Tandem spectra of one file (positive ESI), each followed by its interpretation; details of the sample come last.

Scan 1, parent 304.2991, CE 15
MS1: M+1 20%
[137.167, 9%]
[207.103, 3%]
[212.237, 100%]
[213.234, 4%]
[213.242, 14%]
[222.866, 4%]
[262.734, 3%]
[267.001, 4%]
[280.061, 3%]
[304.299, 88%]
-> Tentatively Benzododecinium, CCCCCCCCCCCC[N+](C)(C)Cc1ccccc1 or a related isomer (C21H38N, [M]+). Likely class: Benzene and substituted derivatives. Estimated probability 0.56. It comes off at 3.6 min.
Structure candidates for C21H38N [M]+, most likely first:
- 0.56 Benzododecinium, CCCCCCCCCCCC[N+](C)(C)Cc1ccccc1
- 0.44 something else
Assigned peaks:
- 304.299 = precursor
- 212.237 = C14H30N+ (C7H8 lost)

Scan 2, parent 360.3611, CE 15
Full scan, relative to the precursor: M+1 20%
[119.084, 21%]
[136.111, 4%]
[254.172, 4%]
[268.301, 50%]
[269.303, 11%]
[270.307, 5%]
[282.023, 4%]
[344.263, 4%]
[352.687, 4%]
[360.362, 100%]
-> Best ion formula, uncertain: C25H46N+. It comes off at 3.7 min.

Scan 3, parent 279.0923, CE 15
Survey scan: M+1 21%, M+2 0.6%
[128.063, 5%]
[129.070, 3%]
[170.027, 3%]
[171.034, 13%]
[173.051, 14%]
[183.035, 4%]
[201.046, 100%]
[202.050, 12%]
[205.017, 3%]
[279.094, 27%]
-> [M+H]+ of C18H15OP; best candidate, uncertain: Triphenylphosphine oxide, O=P(c1ccccc1)(c1ccccc1)c1ccccc1. Likely class: Benzene and substituted derivatives. This scan alone may not settle the call. Estimated probability 0.54. It comes off at 3.7 min.
Structure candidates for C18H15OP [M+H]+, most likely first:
- 0.54 Triphenylphosphine oxide, O=P(c1ccccc1)(c1ccccc1)c1ccccc1
- 0.46 something else
Assigned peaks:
- 279.094 = precursor
- 201.046 = C12H10OP+ (C6H6 lost)

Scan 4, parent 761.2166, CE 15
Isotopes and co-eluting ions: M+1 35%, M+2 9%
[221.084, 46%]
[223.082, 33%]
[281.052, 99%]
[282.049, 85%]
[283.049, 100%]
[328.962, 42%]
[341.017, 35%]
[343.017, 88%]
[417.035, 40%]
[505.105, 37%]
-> Reads as siloxane background ion. This scan alone may not settle the call. Estimated probability 0.93. It comes off at 3.7 min.

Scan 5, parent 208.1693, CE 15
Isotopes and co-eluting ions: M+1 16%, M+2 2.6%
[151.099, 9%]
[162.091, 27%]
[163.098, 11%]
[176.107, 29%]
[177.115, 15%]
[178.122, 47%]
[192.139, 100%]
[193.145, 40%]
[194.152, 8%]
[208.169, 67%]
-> Best ion formula, uncertain: C13H22NO+. Estimated probability 0.57. It comes off at 3.9 min.
Structure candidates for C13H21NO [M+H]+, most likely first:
- 0.13 CC(C)(C)c1ccc(O)c(C(C)(C)C)n1 (in silico)
- 0.87 something else
Assigned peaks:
- 208.169 = precursor
- 193.145 = C12H19NO+•
- 192.139 = C12H18NO+ (CH4 lost)
- 178.122 = C11H16NO+ (C2H6 lost)

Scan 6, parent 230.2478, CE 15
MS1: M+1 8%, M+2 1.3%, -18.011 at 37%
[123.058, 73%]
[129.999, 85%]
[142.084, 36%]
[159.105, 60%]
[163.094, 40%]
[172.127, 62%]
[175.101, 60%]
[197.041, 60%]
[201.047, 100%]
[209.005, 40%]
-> Best ion formula, uncertain: C14H32NO+. This scan alone may not settle the call. Much of the strong signal is not assigned to this ion. It comes off at 3.9 min.

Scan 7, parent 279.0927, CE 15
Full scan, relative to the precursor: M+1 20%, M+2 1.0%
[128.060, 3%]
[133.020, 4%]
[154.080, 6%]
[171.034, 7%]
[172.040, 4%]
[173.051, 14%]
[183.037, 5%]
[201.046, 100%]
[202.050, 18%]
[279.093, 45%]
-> [M+H]+ of C18H15OP; best candidate, uncertain: Triphenylphosphine oxide, O=P(c1ccccc1)(c1ccccc1)c1ccccc1. This scan alone may not settle the call. Estimated probability 0.54. It comes off at 4.0 min.
Structure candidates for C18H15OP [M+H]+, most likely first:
- 0.54 Triphenylphosphine oxide, O=P(c1ccccc1)(c1ccccc1)c1ccccc1
- 0.46 something else
Assigned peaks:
- 279.093 = precursor
- 201.046 = C12H10OP+ (C6H6 lost)

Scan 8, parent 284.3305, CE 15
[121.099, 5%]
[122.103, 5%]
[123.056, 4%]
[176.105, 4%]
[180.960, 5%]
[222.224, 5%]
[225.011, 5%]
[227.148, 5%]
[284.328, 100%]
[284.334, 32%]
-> Best ion formula, uncertain: C19H42N+. It comes off at 4.0 min.

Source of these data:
MS platform: Waters SYNAPT G2-S
